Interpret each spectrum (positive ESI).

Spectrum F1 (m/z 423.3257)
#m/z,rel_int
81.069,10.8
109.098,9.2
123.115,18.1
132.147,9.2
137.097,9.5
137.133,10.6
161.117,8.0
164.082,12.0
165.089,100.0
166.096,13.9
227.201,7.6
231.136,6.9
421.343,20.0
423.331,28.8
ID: Ion formula probably C29H43O2+. Retention time: 523 s.
Assigned peaks: 81.069 C6H9+; 123.115 C9H15+; 164.082 C10H12O2+•; 165.089 C10H13O2+; 231.136 C15H19O2+ loss of C14H24
Candidates, with the chance of each: CC(C)=CCCC(C)=CC=CC(C)=CCCC1(C)CCc2c(C)c(O)c(C)c(C)c2O1 as [M+H]+, p=0.14; Vatiquinone, CC(C)=CCCC(C)=CCCC(C)=CCCC(C)(O)CCC1=C(C)C(=O)C(C)=C(C)C1=O as [M+H-H2O]+, p=0.04; other, p=0.82

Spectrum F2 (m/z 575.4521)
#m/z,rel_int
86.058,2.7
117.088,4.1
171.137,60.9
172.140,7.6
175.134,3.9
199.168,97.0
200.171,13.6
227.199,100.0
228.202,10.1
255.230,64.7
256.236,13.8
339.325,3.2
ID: Ion formula probably C32H63O8+. Retention time: 525 s.
Assigned peaks: 171.137 C10H19O2+; 199.168 C12H23O2+; 227.199 C14H27O2+; 255.230 C16H31O2+
Candidates for C32H62O8 [M+H]+, with the chance of each: CCCCCCCCCCCCCC(=O)OCCOCCOCCOCCOCCOC(=O)CCCCCCC (in silico), p=0.16; other, p=0.84

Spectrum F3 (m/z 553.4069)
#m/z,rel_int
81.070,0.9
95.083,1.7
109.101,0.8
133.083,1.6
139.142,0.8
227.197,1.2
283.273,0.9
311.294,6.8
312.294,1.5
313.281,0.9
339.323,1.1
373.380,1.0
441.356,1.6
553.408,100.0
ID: Ion formula probably C30H58NaO7+. Another ion of the same compound would help confirm this. Retention time: 526 s.
Assigned peaks: 81.070 C6H9+; 109.101 C8H13+; 311.294 C20H39O2+; 339.323 C22H43O2+; 441.356 C26H49O5+ loss of C4H9NaO2; 553.408 precursor

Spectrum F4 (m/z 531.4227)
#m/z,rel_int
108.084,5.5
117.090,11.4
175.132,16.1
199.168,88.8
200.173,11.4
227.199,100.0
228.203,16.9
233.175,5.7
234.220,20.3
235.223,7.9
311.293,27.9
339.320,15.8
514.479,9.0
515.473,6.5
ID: Composition C30H59O7+; not identified further. This scan alone may not settle the call. Retention time: 526 s.
Assigned peaks: 117.090 C6H13O2+; 175.132 C9H19O3+; 199.168 C12H23O2+; 227.199 C14H27O2+; 311.293 C20H39O2+

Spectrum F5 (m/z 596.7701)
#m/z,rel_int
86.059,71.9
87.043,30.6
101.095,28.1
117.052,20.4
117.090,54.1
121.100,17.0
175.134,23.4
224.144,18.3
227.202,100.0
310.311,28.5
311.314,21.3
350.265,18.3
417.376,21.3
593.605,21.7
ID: Low-mass fragments fit 117.090 C6H13O2+, 87.043 C4H7O2+, 86.059 C4H8NO+. Retention time: 529 s.

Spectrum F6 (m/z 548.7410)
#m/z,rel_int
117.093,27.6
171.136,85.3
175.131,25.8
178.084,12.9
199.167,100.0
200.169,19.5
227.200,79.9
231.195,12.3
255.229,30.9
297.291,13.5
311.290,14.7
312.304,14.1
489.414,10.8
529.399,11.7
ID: No annotation. Retention time: 529 s.

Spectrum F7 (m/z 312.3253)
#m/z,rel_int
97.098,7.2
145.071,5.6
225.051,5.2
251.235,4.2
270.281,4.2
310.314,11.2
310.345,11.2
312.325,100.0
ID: Composition C20H42NO+; not identified further. This scan alone may not settle the call. Retention time: 531 s.

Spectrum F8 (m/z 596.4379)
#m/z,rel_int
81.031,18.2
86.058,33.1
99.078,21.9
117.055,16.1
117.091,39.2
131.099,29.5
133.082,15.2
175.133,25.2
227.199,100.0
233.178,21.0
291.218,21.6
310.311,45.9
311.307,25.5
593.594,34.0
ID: Low-mass fragments fit 117.091 C6H13O2+. Retention time: 531 s.

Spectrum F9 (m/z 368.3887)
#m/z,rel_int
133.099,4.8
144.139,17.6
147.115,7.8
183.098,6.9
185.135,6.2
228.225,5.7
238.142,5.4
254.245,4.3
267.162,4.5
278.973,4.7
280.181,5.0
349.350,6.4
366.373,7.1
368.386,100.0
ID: Ion formula probably C24H50NO+. Retention time: 535 s.

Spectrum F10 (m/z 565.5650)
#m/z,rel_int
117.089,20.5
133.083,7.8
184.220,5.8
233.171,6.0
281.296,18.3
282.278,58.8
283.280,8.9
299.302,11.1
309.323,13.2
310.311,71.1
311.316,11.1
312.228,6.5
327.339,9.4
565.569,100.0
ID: No confident match or formula. Retention time: 536 s.

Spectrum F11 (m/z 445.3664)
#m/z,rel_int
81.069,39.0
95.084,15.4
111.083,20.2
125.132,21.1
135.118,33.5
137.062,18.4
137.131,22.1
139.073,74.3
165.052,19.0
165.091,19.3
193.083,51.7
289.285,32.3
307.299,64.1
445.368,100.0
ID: Ion formula probably C29H49O3+. This scan alone may not settle the call. Retention time: 541 s.

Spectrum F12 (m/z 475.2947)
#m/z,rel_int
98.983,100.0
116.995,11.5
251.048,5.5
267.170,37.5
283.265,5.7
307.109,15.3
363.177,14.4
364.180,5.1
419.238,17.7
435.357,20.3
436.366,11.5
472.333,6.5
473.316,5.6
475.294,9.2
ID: Ion formula probably C28H44O4P+. This scan alone may not settle the call. Retention time: 542 s.
Assigned peaks: 98.983 H4O4P+; 267.170 C12H28O4P+; 307.109 C16H20O4P+ loss of C12H24; 475.294 precursor
Candidates for C28H43O4P [M+H]+, with the chance of each: CC(C)(C)CC(C)(C)c1ccc(OP(=O)(O)Oc2ccc(C(C)(C)CC(C)(C)C)cc2)cc1, p=0.12; bis(2,4-ditert-butylphenyl) hydrogen phosphate, CC(C)(C)c1ccc(OP(=O)(O)Oc2ccc(C(C)(C)C)cc2C(C)(C)C)c(C(C)(C)C)c1, p=0.04; other, p=0.84

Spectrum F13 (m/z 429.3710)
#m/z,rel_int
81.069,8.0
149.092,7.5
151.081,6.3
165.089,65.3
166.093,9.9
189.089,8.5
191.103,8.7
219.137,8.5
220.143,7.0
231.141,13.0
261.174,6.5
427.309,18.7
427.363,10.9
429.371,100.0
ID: Composition C29H49O2+; not identified further. This scan alone may not settle the call. Retention time: 545 s.
Assigned peaks: 81.069 C6H9+; 165.089 C10H13O2+; 189.089 C12H13O2+; 219.137 C14H19O2+; 429.371 precursor

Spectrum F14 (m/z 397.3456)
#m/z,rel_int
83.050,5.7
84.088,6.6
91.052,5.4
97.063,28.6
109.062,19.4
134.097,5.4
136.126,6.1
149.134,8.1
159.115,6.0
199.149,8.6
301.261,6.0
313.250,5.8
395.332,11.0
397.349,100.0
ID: Low-mass fragments fit 159.115 C12H15+. Retention time: 546 s.

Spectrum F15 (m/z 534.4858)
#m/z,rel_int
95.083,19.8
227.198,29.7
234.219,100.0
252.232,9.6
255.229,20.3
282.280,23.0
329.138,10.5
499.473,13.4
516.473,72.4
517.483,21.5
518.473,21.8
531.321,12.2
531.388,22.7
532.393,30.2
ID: Likely the lipid Cer 34:3;O2 (C34H63NO3, [M+H]+). Retention time: 548 s.
Assigned peaks: 227.198 C14H27O2+; 234.219 C16H28N+; 255.229 C16H31O2+; 499.473 C34H61NO+•; 516.473 C34H62NO2+ loss of H2O; 517.483 C34H63NO2+•

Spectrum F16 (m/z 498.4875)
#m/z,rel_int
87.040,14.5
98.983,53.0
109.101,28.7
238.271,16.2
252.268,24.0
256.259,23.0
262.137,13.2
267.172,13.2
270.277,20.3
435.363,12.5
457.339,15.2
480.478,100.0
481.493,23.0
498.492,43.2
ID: Composition C31H64NO3+; not identified further. Retention time: 550 s.

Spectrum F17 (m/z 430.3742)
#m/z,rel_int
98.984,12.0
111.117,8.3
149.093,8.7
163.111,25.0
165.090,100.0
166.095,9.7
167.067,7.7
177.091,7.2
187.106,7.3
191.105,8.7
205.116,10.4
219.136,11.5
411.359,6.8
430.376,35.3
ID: Ion formula probably C29H49O2+. The selected precursor is its M+1 isotope peak. Retention time: 550 s.

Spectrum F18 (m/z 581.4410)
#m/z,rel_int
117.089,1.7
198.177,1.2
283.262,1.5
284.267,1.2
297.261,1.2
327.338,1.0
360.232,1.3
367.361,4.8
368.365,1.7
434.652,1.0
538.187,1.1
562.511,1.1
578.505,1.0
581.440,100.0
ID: No confident match or formula. Retention time: 551 s.

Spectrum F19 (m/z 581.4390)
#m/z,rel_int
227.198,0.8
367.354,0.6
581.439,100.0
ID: Composition C32H62NaO7+; not identified further. Another ion of the same compound would help confirm this. Retention time: 552 s.
Assigned peaks: 227.198 C14H27O2+; 367.354 C24H47O2+; 581.439 precursor

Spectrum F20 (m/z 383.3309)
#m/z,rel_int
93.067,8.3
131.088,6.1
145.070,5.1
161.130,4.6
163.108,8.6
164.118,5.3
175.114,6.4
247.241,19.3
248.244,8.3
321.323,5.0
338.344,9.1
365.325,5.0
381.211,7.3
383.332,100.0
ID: Not annotated. Retention time: 552 s.

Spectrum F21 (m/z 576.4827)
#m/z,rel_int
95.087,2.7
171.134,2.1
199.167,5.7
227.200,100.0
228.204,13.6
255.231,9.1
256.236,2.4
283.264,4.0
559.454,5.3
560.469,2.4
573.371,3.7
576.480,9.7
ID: Tentatively CCCCCCCCCCCC(=O)OCCOCCOCCOCCOC(=O)CCCCCCCCCCC or a related isomer (C32H62O7, [M+NH4]+). Retention time: 554 s.
Assigned peaks: 199.167 C12H23O2+; 227.200 C14H27O2+; 255.231 C16H31O2+; 559.454 C32H63O7+ loss of NH3; 576.480 precursor
Candidates for C32H62O7 [M+NH4]+, with the chance of each: CCCCCCCCCCCC(=O)OCCOCCOCCOCCOC(=O)CCCCCCCCCCC, p=0.64; other, p=0.36

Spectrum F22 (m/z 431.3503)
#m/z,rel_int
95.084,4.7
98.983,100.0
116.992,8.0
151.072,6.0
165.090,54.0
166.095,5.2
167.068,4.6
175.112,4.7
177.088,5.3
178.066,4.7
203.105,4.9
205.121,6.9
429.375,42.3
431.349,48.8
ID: Ion formula probably C28H47O3+. This scan alone may not settle the call. Some main peaks are unassigned, so the spectrum may be mixed. Retention time: 555 s.

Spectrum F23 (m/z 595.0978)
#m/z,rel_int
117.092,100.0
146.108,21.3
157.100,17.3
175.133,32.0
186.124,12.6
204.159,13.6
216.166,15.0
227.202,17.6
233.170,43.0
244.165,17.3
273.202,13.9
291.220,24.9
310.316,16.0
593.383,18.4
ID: Low-mass fragments fit 157.100 C12H13+. Retention time: 556 s.

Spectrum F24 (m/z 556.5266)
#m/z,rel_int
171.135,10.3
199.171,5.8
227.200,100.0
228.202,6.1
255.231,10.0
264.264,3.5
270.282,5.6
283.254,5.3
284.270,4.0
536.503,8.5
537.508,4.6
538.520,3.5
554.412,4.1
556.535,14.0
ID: Composition C34H70NO4+; not identified further. This scan alone may not settle the call. Retention time: 556 s.
Assigned peaks: 227.200 C14H27O2+; 255.231 C16H31O2+

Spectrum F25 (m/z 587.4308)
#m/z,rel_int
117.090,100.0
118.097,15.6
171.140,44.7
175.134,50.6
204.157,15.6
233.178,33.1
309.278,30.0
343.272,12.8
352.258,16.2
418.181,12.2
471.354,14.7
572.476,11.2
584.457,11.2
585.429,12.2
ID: Ion formula probably C36H59O6+. This scan alone may not settle the call. Retention time: 557 s.

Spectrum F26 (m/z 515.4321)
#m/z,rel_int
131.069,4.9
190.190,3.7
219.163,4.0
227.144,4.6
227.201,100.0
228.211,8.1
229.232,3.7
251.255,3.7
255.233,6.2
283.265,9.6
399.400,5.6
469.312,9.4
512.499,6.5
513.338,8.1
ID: Composition C30H59O6+; not identified further. This scan alone may not settle the call. Retention time: 558 s.

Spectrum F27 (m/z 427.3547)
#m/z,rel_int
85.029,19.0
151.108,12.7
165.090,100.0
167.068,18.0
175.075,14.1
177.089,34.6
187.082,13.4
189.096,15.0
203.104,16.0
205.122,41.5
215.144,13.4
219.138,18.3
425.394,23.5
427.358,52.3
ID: Low-mass fragments fit 85.029 C4H5O2+. Retention time: 558 s.

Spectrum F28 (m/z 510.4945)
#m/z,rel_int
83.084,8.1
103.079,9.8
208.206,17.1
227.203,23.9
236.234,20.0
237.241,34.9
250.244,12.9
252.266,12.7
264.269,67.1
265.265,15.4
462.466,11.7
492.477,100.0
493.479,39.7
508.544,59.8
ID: Low-mass fragments fit 83.084 C6H11+. Retention time: 558 s.

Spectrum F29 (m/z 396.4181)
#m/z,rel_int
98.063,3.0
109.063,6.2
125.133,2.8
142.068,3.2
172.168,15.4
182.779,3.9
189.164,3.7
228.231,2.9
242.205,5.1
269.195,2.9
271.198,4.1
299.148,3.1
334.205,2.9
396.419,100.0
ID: Ion formula probably C26H54NO+. This scan alone may not settle the call. Retention time: 564 s.

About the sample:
Source: Homo sapiens
MS platform: maXis
Study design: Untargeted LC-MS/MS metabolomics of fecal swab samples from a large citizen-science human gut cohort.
Clinical group: healthy
Material: feces
Extract: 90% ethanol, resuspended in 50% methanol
Study: AmericanGut3K dataset
Tags: Fecal
